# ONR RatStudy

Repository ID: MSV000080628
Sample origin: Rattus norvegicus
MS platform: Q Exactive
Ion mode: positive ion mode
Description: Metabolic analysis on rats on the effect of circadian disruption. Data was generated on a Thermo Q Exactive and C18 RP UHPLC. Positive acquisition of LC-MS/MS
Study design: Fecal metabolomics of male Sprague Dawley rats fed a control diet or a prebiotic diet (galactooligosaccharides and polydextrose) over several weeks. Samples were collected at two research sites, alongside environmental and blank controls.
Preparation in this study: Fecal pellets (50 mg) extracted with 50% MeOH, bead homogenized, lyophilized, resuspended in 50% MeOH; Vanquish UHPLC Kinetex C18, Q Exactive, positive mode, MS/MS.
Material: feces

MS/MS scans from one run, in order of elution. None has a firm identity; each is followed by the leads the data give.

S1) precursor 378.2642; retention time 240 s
m/z:269.1896, relInt:9999, assignment:C19H25O+;
m/z:315.1952, relInt:7792, assignment:C20H27O3+ (loss of C2H9NO);
m/z:251.1794, relInt:4060, assignment:C19H23+;
m/z:270.1931, relInt:2556;
m/z:316.1984, relInt:2023;
m/z:81.0701, relInt:1398, assignment:C6H9+;
m/z:195.1169, relInt:1390, assignment:C15H15+;
m/z:95.0855, relInt:1376, assignment:C7H11+;
m/z:337.1770, relInt:1161;
m/z:297.1838, relInt:1122, assignment:C20H25O2+ (loss of C2H11NO2);
m/z:109.1011, relInt:1044, assignment:C8H13+;
m/z:252.1827, relInt:929;
m/z:85.0649, relInt:839, assignment:C5H9O+;
m/z:107.0856, relInt:784, assignment:C8H11+;
m/z:133.1011, relInt:758, assignment:C10H13+;
m/z:175.1117, relInt:755, assignment:C12H15O+;
m/z:121.1012, relInt:728;
m/z:119.0855, relInt:696, assignment:C9H11+;
m/z:279.2320, relInt:663, assignment:C18H31O2+ (loss of C4H5NO2);
m/z:145.1010, relInt:637, assignment:C11H13+;
m/z:243.1743, relInt:635, assignment:C17H23O+;
m/z:157.1010, relInt:617, assignment:C12H13+;
m/z:69.0702, relInt:612, assignment:C5H9+;
m/z:147.1168, relInt:597, assignment:C11H15+;
m/z:359.2212, relInt:587;
m/z:93.0699, relInt:560, assignment:C7H9+;
m/z:189.1273, relInt:558, assignment:C13H17O+;
m/z:360.2591, relInt:533
ID: Likely formula C22H32O4 ([M+NH4]+, ion C22H36NO4+). Likely class: Prenol lipids.

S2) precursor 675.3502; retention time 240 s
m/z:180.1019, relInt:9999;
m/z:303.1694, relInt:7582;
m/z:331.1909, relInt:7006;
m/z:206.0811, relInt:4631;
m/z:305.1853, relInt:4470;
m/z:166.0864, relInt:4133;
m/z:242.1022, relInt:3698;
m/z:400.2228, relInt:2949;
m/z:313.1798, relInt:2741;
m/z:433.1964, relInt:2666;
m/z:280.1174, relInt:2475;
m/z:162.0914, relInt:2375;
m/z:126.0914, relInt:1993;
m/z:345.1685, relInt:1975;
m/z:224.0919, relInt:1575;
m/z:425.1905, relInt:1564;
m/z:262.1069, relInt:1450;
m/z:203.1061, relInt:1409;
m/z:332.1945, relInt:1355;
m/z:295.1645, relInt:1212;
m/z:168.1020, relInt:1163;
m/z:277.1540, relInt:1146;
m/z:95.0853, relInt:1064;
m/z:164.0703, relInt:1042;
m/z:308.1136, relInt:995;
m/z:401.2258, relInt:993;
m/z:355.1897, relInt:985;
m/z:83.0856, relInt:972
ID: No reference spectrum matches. No confident formula. Fragments with one fitting formula: 95.0853 C7H11+, 83.0856 C6H11+.

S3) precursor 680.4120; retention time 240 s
m/z:315.1952, relInt:9999, assignment:C20H27O3+;
m/z:269.1896, relInt:5668, assignment:C19H25O+;
m/z:331.1900, relInt:2807, assignment:C20H27O4+;
m/z:316.1985, relInt:1886;
m/z:251.1792, relInt:1698, assignment:C19H23+;
m/z:332.2222, relInt:1103, assignment:C20H30NO3+;
m/z:270.1929, relInt:1049;
m/z:297.1842, relInt:744, assignment:C20H25O2+;
m/z:332.1920, relInt:737;
m/z:329.2472, relInt:693, assignment:C22H33O2+;
m/z:313.1790, relInt:624, assignment:C20H25O3+
ID: Tentative composition C40H58NO8+.

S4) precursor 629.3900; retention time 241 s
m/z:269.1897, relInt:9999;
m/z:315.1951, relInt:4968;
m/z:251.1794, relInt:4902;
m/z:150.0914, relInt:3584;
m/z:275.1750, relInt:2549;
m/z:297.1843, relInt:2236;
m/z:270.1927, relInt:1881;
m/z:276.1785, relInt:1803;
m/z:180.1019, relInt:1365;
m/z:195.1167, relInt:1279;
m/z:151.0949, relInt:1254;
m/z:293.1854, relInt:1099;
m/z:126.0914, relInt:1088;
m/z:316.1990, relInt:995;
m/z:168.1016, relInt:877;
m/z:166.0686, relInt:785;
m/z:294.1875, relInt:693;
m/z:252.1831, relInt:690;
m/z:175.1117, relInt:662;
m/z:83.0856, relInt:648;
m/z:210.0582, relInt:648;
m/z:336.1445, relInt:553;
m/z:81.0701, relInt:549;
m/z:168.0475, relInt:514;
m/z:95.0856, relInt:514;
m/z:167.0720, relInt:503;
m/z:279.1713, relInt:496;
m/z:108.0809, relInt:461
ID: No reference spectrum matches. No confident formula. Fragments with one fitting formula: 95.0856 C7H11+, 83.0856 C6H11+, 81.0701 C6H9+.

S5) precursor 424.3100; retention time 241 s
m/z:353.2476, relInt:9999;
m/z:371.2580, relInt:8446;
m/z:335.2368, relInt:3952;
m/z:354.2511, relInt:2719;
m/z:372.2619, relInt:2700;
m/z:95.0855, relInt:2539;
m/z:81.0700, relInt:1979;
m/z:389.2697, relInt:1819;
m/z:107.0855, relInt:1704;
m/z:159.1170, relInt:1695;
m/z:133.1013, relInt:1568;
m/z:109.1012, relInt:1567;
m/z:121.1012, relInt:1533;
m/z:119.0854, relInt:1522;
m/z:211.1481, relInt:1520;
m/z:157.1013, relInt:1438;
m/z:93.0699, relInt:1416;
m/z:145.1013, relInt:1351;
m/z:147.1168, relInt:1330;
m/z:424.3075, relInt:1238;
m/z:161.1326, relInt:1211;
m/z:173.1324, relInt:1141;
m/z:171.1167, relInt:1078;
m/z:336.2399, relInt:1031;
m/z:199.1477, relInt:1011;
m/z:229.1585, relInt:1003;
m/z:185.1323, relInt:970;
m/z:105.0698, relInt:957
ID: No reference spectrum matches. No confident formula. Fragments with one fitting formula: 173.1324 C13H17+, 171.1167 C13H15+, 161.1326 C12H17+, 159.1170 C12H15+, 157.1013 C12H13+, 147.1168 C11H15+, 145.1013 C11H13+, 133.1013 C10H13+, 119.0854 C9H11+, 109.1012 C8H13+, 107.0855 C8H11+, 105.0698 C8H9+, 95.0855 C7H11+, 93.0699 C7H9+, 81.0700 C6H9+.

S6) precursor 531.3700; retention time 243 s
m/z:531.3682, relInt:9999, assignment:C32H51O6+ (precursor);
m/z:95.0855, relInt:1022, assignment:C7H11+;
m/z:119.0856, relInt:829, assignment:C9H11+;
m/z:81.0700, relInt:777, assignment:C6H9+;
m/z:109.1012, relInt:742, assignment:C8H13+;
m/z:107.0856, relInt:653, assignment:C8H11+;
m/z:121.1011, relInt:643;
m/z:180.1011, relInt:580;
m/z:93.0701, relInt:547, assignment:C7H9+;
m/z:145.1010, relInt:489, assignment:C11H13+;
m/z:363.2495, relInt:485;
m/z:224.1278, relInt:480;
m/z:122.0264, relInt:479;
m/z:149.0957, relInt:470, assignment:C10H13O+;
m/z:135.1165, relInt:440, assignment:C10H15+;
m/z:345.2420, relInt:432, assignment:C22H33O3+;
m/z:361.2368, relInt:426, assignment:C22H33O4+;
m/z:133.1014, relInt:423, assignment:C10H13+;
m/z:159.1174, relInt:403, assignment:C12H15+;
m/z:161.1329, relInt:397, assignment:C12H17+;
m/z:83.0859, relInt:386, assignment:C6H11+;
m/z:105.0702, relInt:375, assignment:C8H9+;
m/z:513.3516, relInt:375;
m/z:109.0652, relInt:371, assignment:C7H9O+;
m/z:147.1173, relInt:366, assignment:C11H15+;
m/z:191.1056, relInt:361, assignment:C12H15O2+;
m/z:125.0964, relInt:360, assignment:C8H13O+;
m/z:67.0548, relInt:336, assignment:C5H7+
ID: Tentative composition C32H51O6+. A better scan would help confirm this.

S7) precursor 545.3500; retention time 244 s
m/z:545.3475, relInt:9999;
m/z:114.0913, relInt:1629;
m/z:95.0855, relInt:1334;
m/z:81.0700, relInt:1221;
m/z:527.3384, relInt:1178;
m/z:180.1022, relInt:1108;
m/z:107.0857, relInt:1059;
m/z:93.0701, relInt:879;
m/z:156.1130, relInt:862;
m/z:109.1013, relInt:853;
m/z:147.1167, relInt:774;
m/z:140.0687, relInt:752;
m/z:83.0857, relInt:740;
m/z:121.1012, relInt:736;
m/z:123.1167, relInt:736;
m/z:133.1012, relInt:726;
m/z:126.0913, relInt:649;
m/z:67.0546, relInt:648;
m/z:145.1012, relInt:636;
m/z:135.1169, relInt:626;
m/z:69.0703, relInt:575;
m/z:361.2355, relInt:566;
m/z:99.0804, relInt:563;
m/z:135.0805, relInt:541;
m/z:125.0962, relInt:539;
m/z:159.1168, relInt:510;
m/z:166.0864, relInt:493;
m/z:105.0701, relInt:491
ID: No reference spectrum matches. No confident formula. Neutral losses: H2O to 527.3384. Fragments with one fitting formula: 159.1168 C12H15+, 147.1167 C11H15+, 145.1012 C11H13+, 135.1169 C10H15+, 133.1012 C10H13+, 123.1167 C9H15+, 109.1013 C8H13+, 107.0857 C8H11+, 105.0701 C8H9+, 95.0855 C7H11+, 93.0701 C7H9+, 83.0857 C6H11+, 81.0700 C6H9+, 69.0703 C5H9+, 67.0546 C5H7+.

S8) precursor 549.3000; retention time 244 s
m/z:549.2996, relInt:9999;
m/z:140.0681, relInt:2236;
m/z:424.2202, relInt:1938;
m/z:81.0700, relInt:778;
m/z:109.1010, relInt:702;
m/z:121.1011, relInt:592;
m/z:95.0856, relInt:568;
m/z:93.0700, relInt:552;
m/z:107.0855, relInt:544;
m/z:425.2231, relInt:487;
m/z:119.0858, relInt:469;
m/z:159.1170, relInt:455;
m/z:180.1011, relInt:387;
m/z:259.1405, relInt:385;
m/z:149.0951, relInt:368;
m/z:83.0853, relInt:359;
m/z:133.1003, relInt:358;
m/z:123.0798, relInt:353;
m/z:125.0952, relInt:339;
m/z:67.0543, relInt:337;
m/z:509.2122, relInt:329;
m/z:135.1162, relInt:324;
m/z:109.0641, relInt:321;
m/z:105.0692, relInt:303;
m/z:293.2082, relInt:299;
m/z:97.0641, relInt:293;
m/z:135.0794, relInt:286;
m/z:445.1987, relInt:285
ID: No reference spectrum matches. No confident formula. Fragments with one fitting formula: 159.1170 C12H15+, 119.0858 C9H11+, 109.1010 C8H13+, 107.0855 C8H11+, 95.0856 C7H11+, 93.0700 C7H9+, 83.0853 C6H11+, 81.0700 C6H9+, 67.0543 C5H7+.

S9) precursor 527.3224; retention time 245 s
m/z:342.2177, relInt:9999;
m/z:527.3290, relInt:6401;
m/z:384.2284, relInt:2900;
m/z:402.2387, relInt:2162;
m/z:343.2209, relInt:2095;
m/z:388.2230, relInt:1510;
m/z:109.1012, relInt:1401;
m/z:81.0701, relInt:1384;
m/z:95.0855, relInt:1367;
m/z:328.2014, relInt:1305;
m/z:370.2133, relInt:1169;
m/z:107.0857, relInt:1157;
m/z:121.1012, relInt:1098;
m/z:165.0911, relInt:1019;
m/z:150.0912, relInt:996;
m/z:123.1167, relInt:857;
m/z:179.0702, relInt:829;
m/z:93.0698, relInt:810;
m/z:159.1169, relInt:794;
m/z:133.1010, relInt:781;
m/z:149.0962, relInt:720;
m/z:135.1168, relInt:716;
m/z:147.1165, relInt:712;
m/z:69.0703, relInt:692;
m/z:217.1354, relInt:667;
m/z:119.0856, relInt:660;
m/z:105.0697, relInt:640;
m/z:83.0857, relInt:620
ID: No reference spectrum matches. Candidate ion formulas, none certain: C29H43N4O5+ 0.16. Fragments with one fitting formula: 159.1169 C12H15+, 147.1165 C11H15+, 135.1168 C10H15+, 133.1010 C10H13+, 123.1167 C9H15+, 119.0856 C9H11+, 109.1012 C8H13+, 107.0857 C8H11+, 105.0697 C8H9+, 95.0855 C7H11+, 93.0698 C7H9+, 83.0857 C6H11+, 81.0701 C6H9+, 69.0703 C5H9+.

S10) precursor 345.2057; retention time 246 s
m/z:345.2061, relInt:9999, assignment:C21H29O4+ (precursor);
m/z:203.1065, relInt:8398, assignment:C13H15O2+;
m/z:271.2052, relInt:8334, assignment:C19H27O+ (loss of C2H2O3);
m/z:165.0910, relInt:3276, assignment:C10H13O2+;
m/z:109.1012, relInt:2617, assignment:C8H13+;
m/z:327.2315, relInt:2539;
m/z:189.0910, relInt:2258, assignment:C12H13O2+;
m/z:81.0700, relInt:1987, assignment:C6H9+;
m/z:95.0855, relInt:1972, assignment:C7H11+;
m/z:107.0855, relInt:1844, assignment:C8H11+;
m/z:121.1011, relInt:1775;
m/z:133.1010, relInt:1667, assignment:C10H13+;
m/z:272.2086, relInt:1632;
m/z:299.2353, relInt:1556;
m/z:93.0700, relInt:1412, assignment:C7H9+;
m/z:149.0960, relInt:1400, assignment:C10H13O+;
m/z:135.1167, relInt:1286, assignment:C10H15+;
m/z:204.1101, relInt:1240;
m/z:159.1169, relInt:1152, assignment:C12H15+;
m/z:151.1117, relInt:1139, assignment:C10H15O+;
m/z:147.1166, relInt:1127, assignment:C11H15+;
m/z:253.1949, relInt:1099, assignment:C19H25+ (loss of C2H4O4);
m/z:177.0908, relInt:1071, assignment:C11H13O2+;
m/z:145.1011, relInt:1023, assignment:C11H13+;
m/z:217.1224, relInt:1019, assignment:C14H17O2+;
m/z:119.0856, relInt:1012, assignment:C9H11+;
m/z:309.2204, relInt:969;
m/z:123.1167, relInt:945, assignment:C9H15+
ID: Likely formula C21H28O4 ([M+H]+, ion C21H29O4+).
Structure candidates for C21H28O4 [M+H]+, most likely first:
CC(=CCCC1(C)C=Cc2c(C)c(O)c(C)c(C)c2O1)CCC(=O)O (in silico) (15%)
other (85%)

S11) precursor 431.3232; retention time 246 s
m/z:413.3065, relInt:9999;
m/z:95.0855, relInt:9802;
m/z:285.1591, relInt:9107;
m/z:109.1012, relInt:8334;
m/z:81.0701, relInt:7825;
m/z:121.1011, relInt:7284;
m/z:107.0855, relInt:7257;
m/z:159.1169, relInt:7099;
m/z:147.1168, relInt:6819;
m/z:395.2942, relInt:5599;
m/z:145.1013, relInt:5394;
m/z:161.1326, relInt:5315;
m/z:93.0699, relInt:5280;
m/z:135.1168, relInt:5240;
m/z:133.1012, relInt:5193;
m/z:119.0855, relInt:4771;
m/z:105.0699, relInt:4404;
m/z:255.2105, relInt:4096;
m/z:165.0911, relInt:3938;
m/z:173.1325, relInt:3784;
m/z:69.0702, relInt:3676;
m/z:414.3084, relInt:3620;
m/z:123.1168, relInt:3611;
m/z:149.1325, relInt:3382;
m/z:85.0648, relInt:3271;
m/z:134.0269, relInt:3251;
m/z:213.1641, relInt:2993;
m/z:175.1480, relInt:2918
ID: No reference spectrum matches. No confident formula. Fragments with one fitting formula: 173.1325 C13H17+, 161.1326 C12H17+, 159.1169 C12H15+, 149.1325 C11H17+, 147.1168 C11H15+, 145.1013 C11H13+, 135.1168 C10H15+, 133.1012 C10H13+, 123.1168 C9H15+, 119.0855 C9H11+, 109.1012 C8H13+, 107.0855 C8H11+, 105.0699 C8H9+, 95.0855 C7H11+, 93.0699 C7H9+, 81.0701 C6H9+, 69.0702 C5H9+.

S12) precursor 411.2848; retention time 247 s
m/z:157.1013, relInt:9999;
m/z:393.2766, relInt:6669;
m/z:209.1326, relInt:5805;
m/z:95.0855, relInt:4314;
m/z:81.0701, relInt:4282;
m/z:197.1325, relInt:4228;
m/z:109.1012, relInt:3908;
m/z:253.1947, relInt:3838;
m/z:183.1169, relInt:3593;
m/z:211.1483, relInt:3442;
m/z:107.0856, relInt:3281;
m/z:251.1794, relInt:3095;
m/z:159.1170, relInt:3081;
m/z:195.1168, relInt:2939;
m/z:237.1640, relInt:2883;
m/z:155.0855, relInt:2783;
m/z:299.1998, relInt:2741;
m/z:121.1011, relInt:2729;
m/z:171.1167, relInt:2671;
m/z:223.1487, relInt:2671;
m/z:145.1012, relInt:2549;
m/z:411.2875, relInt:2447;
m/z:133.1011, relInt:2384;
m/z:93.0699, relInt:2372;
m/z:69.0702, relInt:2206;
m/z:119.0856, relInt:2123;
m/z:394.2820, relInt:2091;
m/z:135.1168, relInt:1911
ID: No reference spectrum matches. Candidate ion formulas, none certain: C22H39N2O5+ 0.79. Top candidate: [M+H]+ of C22H38N2O5. Under C22H39N2O5+: assigned ions: 393.2766 C22H37N2O4+, 299.1998 C20H27O2+, 253.1947 C19H25+, 251.1794 C19H23+, 223.1487 C17H19+, 211.1483 C16H19+, 209.1326 C16H17+, 197.1325 C15H17+, 195.1168 C15H15+, 183.1169 C14H15+, 171.1167 C13H15+, 159.1170 C12H15+, 157.1013 C12H13+, 155.0855 C12H11+, 145.1012 C11H13+, 135.1168 C10H15+, 133.1011 C10H13+, 119.0856 C9H11+, 109.1012 C8H13+, 107.0856 C8H11+, 95.0855 C7H11+, 93.0699 C7H9+, 81.0701 C6H9+, 69.0702 C5H9+. Neutral losses: H2O to 393.2766.

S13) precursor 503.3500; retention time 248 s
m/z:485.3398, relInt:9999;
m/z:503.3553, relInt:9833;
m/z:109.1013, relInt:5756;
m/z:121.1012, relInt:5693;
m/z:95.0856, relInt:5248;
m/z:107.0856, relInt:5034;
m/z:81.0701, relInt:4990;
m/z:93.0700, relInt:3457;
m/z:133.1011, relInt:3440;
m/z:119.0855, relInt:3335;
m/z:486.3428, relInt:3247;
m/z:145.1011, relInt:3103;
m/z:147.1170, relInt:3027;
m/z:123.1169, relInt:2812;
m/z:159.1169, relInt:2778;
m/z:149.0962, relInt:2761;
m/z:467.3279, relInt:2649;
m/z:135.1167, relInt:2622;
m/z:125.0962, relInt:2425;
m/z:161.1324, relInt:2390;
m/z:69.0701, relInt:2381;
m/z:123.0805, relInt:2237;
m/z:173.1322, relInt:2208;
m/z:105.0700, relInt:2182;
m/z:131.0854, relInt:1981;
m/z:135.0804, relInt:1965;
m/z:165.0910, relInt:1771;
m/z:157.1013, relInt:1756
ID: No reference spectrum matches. Candidate ion formulas, none certain: C34H47O3+ 0.57; C29H47N2O5+ 0.32. Under C34H47O3+: assigned ions: 485.3398 C34H45O2+, 467.3279 C34H43O+, 173.1322 C13H17+, 165.0910 C10H13O2+, 161.1324 C12H17+, 159.1169 C12H15+, 157.1013 C12H13+, 149.0962 C10H13O+, 147.1170 C11H15+, 145.1011 C11H13+, 135.1167 C10H15+, 135.0804 C9H11O+, 133.1011 C10H13+, 131.0854 C10H11+, 125.0962 C8H13O+, 123.1169 C9H15+, 123.0805 C8H11O+, 119.0855 C9H11+, 109.1013 C8H13+, 107.0856 C8H11+, 105.0700 C8H9+, 95.0856 C7H11+, 93.0700 C7H9+, 81.0701 C6H9+, 69.0701 C5H9+. Neutral losses: H2O to 485.3398, 2 H2O to 467.3279.

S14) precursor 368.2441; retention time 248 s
m/z:287.1998, relInt:9999, assignment:C19H27O2+ (loss of CH7NO3);
m/z:95.0855, relInt:5146, assignment:C7H11+;
m/z:107.0855, relInt:4555, assignment:C8H11+;
m/z:269.1895, relInt:4484, assignment:C19H25O+ (loss of CH9NO4);
m/z:81.0700, relInt:4065, assignment:C6H9+;
m/z:121.1011, relInt:3884;
m/z:93.0699, relInt:3606, assignment:C7H9+;
m/z:159.1169, relInt:3520, assignment:C12H15+;
m/z:109.1012, relInt:3506, assignment:C8H13+;
m/z:275.1651, relInt:3401, assignment:C17H23O3+ (loss of C3H11NO2);
m/z:333.2052, relInt:3249, assignment:C20H29O4+ (loss of H2O + NH3);
m/z:229.1589, relInt:3132;
m/z:147.1168, relInt:3003, assignment:C11H15+;
m/z:211.1482, relInt:2995;
m/z:119.0855, relInt:2956, assignment:C9H11+;
m/z:315.1951, relInt:2881, assignment:C20H27O3+ (loss of 2 H2O + NH3);
m/z:305.2099, relInt:2622, assignment:C19H29O3+ (loss of CH5NO2);
m/z:351.2333, relInt:2517;
m/z:149.0961, relInt:2489, assignment:C10H13O+;
m/z:145.1011, relInt:2430, assignment:C11H13+;
m/z:167.1066, relInt:2424, assignment:C10H15O2+;
m/z:105.0699, relInt:2208, assignment:C8H9+;
m/z:171.1166, relInt:2160, assignment:C13H15+;
m/z:133.1012, relInt:2147, assignment:C10H13+;
m/z:175.1116, relInt:2146, assignment:C12H15O+;
m/z:67.0545, relInt:2038, assignment:C5H7+;
m/z:131.0855, relInt:1946, assignment:C10H11+;
m/z:173.1322, relInt:1913, assignment:C13H17+
ID: Likely formula C20H30O5 ([M+NH4]+, ion C20H34NO5+). A better scan would help confirm this.

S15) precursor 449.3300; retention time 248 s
m/z:95.0855, relInt:9999, assignment:C7H11+;
m/z:81.0700, relInt:8554, assignment:C6H9+;
m/z:109.1012, relInt:8388, assignment:C8H13+;
m/z:121.1012, relInt:7509;
m/z:107.0855, relInt:7480, assignment:C8H11+;
m/z:395.2953, relInt:7402, assignment:C27H39O2+ (loss of 3 H2O);
m/z:413.3076, relInt:6938, assignment:C27H41O3+ (loss of 2 H2O);
m/z:159.1169, relInt:6913, assignment:C12H15+;
m/z:409.2351, relInt:6391;
m/z:133.1011, relInt:6088, assignment:C10H13+;
m/z:119.0856, relInt:5527, assignment:C9H11+;
m/z:147.1168, relInt:5385, assignment:C11H15+;
m/z:93.0699, relInt:5346, assignment:C7H9+;
m/z:135.1168, relInt:4826, assignment:C10H15+;
m/z:165.0909, relInt:4643, assignment:C10H13O2+;
m/z:161.1326, relInt:4465, assignment:C12H17+;
m/z:145.1011, relInt:4389, assignment:C11H13+;
m/z:139.0502, relInt:4292;
m/z:69.0702, relInt:4135, assignment:C5H9+;
m/z:173.1322, relInt:4069, assignment:C13H17+;
m/z:105.0698, relInt:4065, assignment:C8H9+;
m/z:123.1168, relInt:3977, assignment:C9H15+;
m/z:211.1483, relInt:3650, assignment:C16H19+;
m/z:149.0962, relInt:3149, assignment:C10H13O+;
m/z:83.0857, relInt:3095, assignment:C6H11+;
m/z:67.0546, relInt:3054, assignment:C5H7+;
m/z:253.1958, relInt:3012;
m/z:431.3198, relInt:3012
ID: Tentative composition C27H45O5+. A better scan would help confirm this.

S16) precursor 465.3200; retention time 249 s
m/z:395.2945, relInt:9999;
m/z:413.3055, relInt:6869;
m/z:95.0856, relInt:6557, assignment:C7H11+;
m/z:109.1012, relInt:5849, assignment:C8H13+;
m/z:81.0701, relInt:5712, assignment:C6H9+;
m/z:107.0856, relInt:5141, assignment:C8H11+;
m/z:121.1012, relInt:4887;
m/z:159.1168, relInt:4440, assignment:C12H15+;
m/z:119.0856, relInt:3979, assignment:C9H11+;
m/z:147.1168, relInt:3911, assignment:C11H15+;
m/z:135.0805, relInt:3637, assignment:C9H11O+;
m/z:145.1011, relInt:3632, assignment:C11H13+;
m/z:123.1168, relInt:3501, assignment:C9H15+;
m/z:161.1328, relInt:3318, assignment:C12H17+;
m/z:93.0700, relInt:3283, assignment:C7H9+;
m/z:175.1118, relInt:3183, assignment:C12H15O+;
m/z:133.1012, relInt:3103, assignment:C10H13+;
m/z:135.1167, relInt:3071, assignment:C10H15+;
m/z:105.0699, relInt:2915, assignment:C8H9+;
m/z:429.3000, relInt:2793, assignment:C27H41O4+ (loss of 2 H2O);
m/z:211.1483, relInt:2622, assignment:C16H19+;
m/z:157.1012, relInt:2588, assignment:C12H13+;
m/z:69.0702, relInt:2505, assignment:C5H9+;
m/z:187.1477, relInt:2325, assignment:C14H19+;
m/z:411.2875, relInt:2315, assignment:C27H39O3+ (loss of 3 H2O);
m/z:171.1170, relInt:2265, assignment:C13H15+;
m/z:253.1955, relInt:2240, assignment:C19H25+;
m/z:173.1327, relInt:2230, assignment:C13H17+
ID: Tentative composition C27H45O6+.

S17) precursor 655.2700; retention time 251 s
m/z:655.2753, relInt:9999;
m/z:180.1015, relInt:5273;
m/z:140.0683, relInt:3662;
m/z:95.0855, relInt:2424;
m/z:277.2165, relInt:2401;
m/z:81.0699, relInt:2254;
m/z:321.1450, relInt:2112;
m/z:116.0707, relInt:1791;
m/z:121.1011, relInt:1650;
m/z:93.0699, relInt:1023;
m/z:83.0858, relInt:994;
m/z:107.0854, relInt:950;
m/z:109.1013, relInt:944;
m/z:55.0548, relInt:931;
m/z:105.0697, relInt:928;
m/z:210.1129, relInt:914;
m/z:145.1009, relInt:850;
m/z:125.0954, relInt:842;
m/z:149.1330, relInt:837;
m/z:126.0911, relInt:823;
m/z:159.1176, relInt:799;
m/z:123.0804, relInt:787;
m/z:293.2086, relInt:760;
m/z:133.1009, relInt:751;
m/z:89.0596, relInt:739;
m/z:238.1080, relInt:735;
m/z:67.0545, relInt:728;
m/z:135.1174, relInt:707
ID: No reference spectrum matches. No confident formula. Fragments with one fitting formula: 159.1176 C12H15+, 149.1330 C11H17+, 145.1009 C11H13+, 135.1174 C10H15+, 133.1009 C10H13+, 116.0707 C5H10NO2+, 109.1013 C8H13+, 107.0854 C8H11+, 105.0697 C8H9+, 95.0855 C7H11+, 93.0699 C7H9+, 89.0596 C4H9O2+, 83.0858 C6H11+, 81.0699 C6H9+, 67.0545 C5H7+, 55.0548 C4H7+.

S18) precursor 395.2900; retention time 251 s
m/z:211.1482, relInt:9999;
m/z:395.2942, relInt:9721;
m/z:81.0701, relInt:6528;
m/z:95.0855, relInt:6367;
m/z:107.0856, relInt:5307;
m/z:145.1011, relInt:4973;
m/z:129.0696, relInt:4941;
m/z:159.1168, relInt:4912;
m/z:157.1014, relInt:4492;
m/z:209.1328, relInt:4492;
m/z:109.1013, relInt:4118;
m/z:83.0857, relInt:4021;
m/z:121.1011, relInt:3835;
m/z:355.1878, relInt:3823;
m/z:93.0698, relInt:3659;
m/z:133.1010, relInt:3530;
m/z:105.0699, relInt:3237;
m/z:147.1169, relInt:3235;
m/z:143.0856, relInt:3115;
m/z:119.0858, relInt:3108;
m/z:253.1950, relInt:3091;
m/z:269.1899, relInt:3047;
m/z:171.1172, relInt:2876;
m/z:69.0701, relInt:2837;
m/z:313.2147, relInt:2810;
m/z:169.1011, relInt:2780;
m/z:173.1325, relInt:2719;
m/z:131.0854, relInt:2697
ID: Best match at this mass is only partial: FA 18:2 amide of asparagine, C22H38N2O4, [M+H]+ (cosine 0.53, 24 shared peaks). Candidate ion formulas, none certain: C22H39N2O4+ 0.51. Top candidate: [M+H]+ of C22H38N2O4. Under C22H39N2O4+: fragments: 269.1899 C19H25O+, 253.1950 C19H25+, 211.1482 C16H19+, 209.1328 C16H17+, 173.1325 C13H17+, 171.1172 C13H15+, 169.1011 C13H13+, 159.1168 C12H15+, 157.1014 C12H13+, 147.1169 C11H15+, 145.1011 C11H13+, 143.0856 C11H11+, 133.1010 C10H13+, 131.0854 C10H11+, 129.0696 C10H9+, 119.0858 C9H11+, 109.1013 C8H13+, 107.0856 C8H11+, 105.0699 C8H9+, 95.0855 C7H11+, 93.0698 C7H9+, 83.0857 C6H11+, 81.0701 C6H9+, 69.0701 C5H9+.

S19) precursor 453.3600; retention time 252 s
m/z:125.0961, relInt:9999, assignment:C8H13O+;
m/z:381.3156, relInt:9662, assignment:C27H41O+ (loss of H8O4);
m/z:85.0649, relInt:7148, assignment:C5H9O+;
m/z:109.1012, relInt:5078, assignment:C8H13+;
m/z:253.1951, relInt:4677;
m/z:107.0855, relInt:4453, assignment:C8H11+;
m/z:95.0856, relInt:4399, assignment:C7H11+;
m/z:283.2413, relInt:4387;
m/z:121.1011, relInt:4353;
m/z:399.3275, relInt:4238, assignment:C27H43O2+ (loss of 3 H2O);
m/z:81.0700, relInt:3969, assignment:C6H9+;
m/z:159.1168, relInt:3730, assignment:C12H15+;
m/z:382.3193, relInt:3667;
m/z:145.1011, relInt:3303, assignment:C11H13+;
m/z:147.1166, relInt:3220, assignment:C11H15+;
m/z:119.0855, relInt:2800, assignment:C9H11+;
m/z:213.1638, relInt:2788, assignment:C16H21+;
m/z:133.1012, relInt:2768, assignment:C10H13+;
m/z:201.1638, relInt:2746, assignment:C15H21+;
m/z:135.1167, relInt:2734, assignment:C10H15+;
m/z:93.0699, relInt:2715, assignment:C7H9+;
m/z:161.1326, relInt:2466, assignment:C12H17+;
m/z:281.2260, relInt:2409;
m/z:199.1481, relInt:2379, assignment:C15H19+;
m/z:255.2107, relInt:2370;
m/z:173.1326, relInt:2232, assignment:C13H17+;
m/z:215.1793, relInt:2215, assignment:C16H23+;
m/z:105.0699, relInt:2208, assignment:C8H9+
ID: Tentatively 5beta-Bufol, CC(CCCC(C)(O)CO)C1CCC2C3C(O)CC4CC(O)CCC4(C)C3CC(O)C12C or a related isomer (C27H48O5, [M+H]+). Likely class: Steroids and steroid derivatives.
